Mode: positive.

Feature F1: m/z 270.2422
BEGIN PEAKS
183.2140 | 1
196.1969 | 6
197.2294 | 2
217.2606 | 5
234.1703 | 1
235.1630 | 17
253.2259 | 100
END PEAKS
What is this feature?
The ion is C16H32NO2+. Some main peaks are unassigned, so the spectrum may be mixed. Retention 545 s.

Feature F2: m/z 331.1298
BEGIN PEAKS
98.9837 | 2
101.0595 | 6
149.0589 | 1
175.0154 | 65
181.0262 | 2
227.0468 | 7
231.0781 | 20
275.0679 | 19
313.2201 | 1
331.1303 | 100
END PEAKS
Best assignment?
Best ion formula, uncertain: C15H24O6P+. (p = 0.50). Retention 545 s.
Peak assignments: 101.0595: C5H9O2+; 175.0154: C6H8O4P+; 227.0468: C10H12O4P+; 231.0781: C10H16O4P+; 275.0679: C11H16O6P+; 331.1303: precursor
Chance of each structure for C15H23O6P [M+H]+: 0.15 CCCCOP(=O)(OCC1(CO)COC1)Oc1ccccc1 (in silico); 0.85 other

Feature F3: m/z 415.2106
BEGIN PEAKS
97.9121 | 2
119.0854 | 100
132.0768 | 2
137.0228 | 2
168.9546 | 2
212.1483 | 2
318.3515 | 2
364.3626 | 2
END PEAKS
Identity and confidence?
Best ion formula, uncertain: C24H31O6+. (p = 0.71). Retention 554 s.
Peak assignments: 119.0854: C9H11+
Chance of each structure for C24H30O6 [M+H]+: 0.17 Dimethyldibenzylidene sorbitol, Cc1ccc(C2OC3COC(c4ccc(C)c(C)c4)OC3C(C(O)CO)O2)cc1C; 0.07 CCc1ccc(C2OC3COC(c4ccc(CC)cc4)OC3C(C(O)CO)O2)cc1; 0.76 other

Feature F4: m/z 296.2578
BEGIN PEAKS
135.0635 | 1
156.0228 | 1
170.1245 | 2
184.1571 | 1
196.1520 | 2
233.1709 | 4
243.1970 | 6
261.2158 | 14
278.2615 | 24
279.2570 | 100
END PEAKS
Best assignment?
The ion is C18H34NO2+. This scan alone may not settle the call. Retention 559 s.

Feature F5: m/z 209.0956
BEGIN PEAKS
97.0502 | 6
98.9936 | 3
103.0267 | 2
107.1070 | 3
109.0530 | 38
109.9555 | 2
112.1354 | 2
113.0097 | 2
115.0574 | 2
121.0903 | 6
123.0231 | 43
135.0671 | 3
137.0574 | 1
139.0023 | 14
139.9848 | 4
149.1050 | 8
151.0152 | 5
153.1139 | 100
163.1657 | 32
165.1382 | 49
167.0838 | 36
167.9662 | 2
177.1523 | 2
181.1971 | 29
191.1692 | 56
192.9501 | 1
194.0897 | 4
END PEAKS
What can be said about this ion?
The ion is C15H13O+. This scan alone may not settle the call. Some main peaks are unassigned, so the spectrum may be mixed. Retention 568 s.

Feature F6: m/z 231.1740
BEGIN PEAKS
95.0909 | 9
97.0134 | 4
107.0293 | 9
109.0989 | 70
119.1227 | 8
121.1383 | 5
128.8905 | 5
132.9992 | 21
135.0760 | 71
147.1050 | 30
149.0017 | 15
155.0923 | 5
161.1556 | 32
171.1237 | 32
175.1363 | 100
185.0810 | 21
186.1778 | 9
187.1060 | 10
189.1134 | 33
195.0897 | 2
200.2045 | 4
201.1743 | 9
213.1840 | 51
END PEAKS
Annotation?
The ion is C16H23O+. This scan alone may not settle the call. Some main peaks are unassigned, so the spectrum may be mixed. Retention 579 s.

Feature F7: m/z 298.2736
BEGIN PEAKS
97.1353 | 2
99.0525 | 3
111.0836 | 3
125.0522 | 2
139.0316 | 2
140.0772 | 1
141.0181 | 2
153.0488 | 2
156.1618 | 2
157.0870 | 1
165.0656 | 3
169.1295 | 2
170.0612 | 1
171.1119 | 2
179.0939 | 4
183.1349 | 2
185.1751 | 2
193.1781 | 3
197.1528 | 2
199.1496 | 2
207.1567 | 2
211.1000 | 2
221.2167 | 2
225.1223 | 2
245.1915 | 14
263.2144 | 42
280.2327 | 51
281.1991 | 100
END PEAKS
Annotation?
The ion is C18H36NO2+. This scan alone may not settle the call. Some main peaks are unassigned, so the spectrum may be mixed. Retention 581 s.

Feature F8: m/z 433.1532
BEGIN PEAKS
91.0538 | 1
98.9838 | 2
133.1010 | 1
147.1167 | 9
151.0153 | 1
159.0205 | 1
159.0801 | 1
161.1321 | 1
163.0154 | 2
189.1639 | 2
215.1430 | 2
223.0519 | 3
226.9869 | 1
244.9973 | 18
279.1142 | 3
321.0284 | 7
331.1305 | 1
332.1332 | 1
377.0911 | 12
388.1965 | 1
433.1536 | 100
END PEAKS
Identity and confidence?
Neutral losses: C4H8 to 377.0911. Low-mass fragments fit 147.1167 C11H15+. Candidate ion formulas, none certain: C19H31O7P2+ (score 0.27, explains 94%). Retention 582 s.

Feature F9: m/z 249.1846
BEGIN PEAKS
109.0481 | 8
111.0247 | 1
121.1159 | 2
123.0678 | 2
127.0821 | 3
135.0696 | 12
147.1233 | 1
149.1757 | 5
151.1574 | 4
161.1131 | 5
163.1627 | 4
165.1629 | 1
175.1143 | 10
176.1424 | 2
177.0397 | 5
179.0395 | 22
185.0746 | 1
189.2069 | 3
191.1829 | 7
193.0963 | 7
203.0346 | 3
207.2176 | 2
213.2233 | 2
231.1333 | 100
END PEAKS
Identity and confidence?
The ion is C16H25O2+. This scan alone may not settle the call. Some main peaks are unassigned, so the spectrum may be mixed. Retention 584 s.

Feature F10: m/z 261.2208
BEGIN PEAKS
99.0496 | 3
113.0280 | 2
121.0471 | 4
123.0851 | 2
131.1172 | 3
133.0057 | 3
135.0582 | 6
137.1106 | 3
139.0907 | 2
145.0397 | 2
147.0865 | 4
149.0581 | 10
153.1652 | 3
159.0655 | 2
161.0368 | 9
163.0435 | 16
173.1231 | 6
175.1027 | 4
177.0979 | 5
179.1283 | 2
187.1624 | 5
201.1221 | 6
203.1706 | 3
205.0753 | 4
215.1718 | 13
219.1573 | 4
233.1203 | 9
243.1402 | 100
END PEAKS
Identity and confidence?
The ion is C18H29O+. This scan alone may not settle the call. Some main peaks are unassigned, so the spectrum may be mixed. Retention 586 s.

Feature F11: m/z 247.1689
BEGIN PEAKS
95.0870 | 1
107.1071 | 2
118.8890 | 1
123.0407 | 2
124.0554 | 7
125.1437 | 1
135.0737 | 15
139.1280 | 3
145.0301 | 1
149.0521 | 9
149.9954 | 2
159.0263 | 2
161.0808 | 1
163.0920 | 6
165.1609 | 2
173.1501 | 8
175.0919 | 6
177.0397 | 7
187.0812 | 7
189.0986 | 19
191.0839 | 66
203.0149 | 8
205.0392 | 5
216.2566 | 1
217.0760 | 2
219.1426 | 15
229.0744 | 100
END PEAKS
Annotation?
The ion is C16H23O2+. This scan alone may not settle the call. Some main peaks are unassigned, so the spectrum may be mixed. Retention 587 s.

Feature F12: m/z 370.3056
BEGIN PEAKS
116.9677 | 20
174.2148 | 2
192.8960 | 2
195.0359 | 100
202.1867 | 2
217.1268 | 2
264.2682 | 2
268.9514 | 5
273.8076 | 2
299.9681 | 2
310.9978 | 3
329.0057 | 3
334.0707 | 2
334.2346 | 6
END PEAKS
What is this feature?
Best ion formula, uncertain: C20H40N3O3+. This ion alone may not settle the call. Some main peaks are unassigned, so the spectrum may be mixed. Retention 588 s.

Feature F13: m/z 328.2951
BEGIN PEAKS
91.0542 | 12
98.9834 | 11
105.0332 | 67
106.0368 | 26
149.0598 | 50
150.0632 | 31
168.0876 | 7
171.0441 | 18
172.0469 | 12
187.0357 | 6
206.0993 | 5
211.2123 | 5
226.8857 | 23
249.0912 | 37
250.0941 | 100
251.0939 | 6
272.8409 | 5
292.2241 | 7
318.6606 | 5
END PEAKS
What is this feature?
Low-mass fragments fit 91.0542 C7H7+. Retention 591 s.

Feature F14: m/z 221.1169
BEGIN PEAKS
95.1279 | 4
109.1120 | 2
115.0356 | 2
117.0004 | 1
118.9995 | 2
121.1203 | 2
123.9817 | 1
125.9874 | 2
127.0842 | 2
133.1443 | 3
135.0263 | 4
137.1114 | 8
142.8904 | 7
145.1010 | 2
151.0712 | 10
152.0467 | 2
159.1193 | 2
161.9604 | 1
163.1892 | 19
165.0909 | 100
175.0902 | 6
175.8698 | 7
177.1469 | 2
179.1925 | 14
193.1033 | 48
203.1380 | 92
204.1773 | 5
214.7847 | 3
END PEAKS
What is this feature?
Ion C13H17O3+, likely [M+H]+ of C13H16O3; structure open. Some main peaks are unassigned, so the spectrum may be mixed. Retention 595 s.

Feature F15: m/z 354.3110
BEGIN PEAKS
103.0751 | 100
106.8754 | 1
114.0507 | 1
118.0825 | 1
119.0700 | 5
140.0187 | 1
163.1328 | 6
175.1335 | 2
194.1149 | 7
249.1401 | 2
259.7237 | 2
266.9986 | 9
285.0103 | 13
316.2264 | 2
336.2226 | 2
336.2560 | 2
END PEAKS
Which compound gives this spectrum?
Likely siloxane background ion. This scan alone may not settle the call. (p = 0.93). Retention 595 s.

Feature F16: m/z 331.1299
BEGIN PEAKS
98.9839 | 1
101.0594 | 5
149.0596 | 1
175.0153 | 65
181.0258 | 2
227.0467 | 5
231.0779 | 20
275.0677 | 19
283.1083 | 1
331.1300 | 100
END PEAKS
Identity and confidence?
Best ion formula, uncertain: C15H24O6P+. (p = 0.50). Retention 610 s.
Peak assignments: 101.0594: C5H9O2+; 175.0153: C6H8O4P+; 227.0467: C10H12O4P+; 231.0779: C10H16O4P+; 275.0677: C11H16O6P+; 331.1300: precursor
Chance of each structure for C15H23O6P [M+H]+: 0.15 CCCCOP(=O)(OCC1(CO)COC1)Oc1ccccc1 (in silico); 0.85 other

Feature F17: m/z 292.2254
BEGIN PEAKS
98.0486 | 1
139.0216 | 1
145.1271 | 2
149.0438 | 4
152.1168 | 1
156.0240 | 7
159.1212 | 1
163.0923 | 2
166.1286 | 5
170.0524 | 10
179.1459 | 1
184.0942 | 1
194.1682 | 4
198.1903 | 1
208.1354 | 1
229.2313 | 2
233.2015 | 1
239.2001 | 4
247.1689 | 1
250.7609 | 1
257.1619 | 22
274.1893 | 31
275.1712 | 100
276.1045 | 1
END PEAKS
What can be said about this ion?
The ion is C18H30NO2+. This scan alone may not settle the call. Some main peaks are unassigned, so the spectrum may be mixed. Retention 612 s.

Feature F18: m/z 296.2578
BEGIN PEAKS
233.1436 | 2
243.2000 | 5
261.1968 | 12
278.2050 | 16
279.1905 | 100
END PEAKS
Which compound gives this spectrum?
The ion is C18H34NO2+. This scan alone may not settle the call. Some main peaks are unassigned, so the spectrum may be mixed. Retention 620 s.

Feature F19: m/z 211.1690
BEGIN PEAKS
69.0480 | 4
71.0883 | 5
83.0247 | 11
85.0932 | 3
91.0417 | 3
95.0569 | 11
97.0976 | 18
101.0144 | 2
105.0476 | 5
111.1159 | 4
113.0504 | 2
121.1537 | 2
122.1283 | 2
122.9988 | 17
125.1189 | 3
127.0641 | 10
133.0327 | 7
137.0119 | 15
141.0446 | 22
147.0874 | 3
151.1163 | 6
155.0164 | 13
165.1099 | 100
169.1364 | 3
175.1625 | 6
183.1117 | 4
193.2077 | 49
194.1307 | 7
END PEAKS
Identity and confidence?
The ion is C13H23O2+. This scan alone may not settle the call. Some main peaks are unassigned, so the spectrum may be mixed. Retention 628 s.

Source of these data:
Species: Homo sapiens
Instrument: LTQ Orbitrap Velos
Study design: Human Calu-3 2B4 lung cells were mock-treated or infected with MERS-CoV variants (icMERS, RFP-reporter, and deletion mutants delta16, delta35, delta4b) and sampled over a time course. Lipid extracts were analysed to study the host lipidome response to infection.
Treatment: mock infection
Material: Calu-3 2B4 cells
Time: 3 hours
Method: lipidomics, positive mode
Project: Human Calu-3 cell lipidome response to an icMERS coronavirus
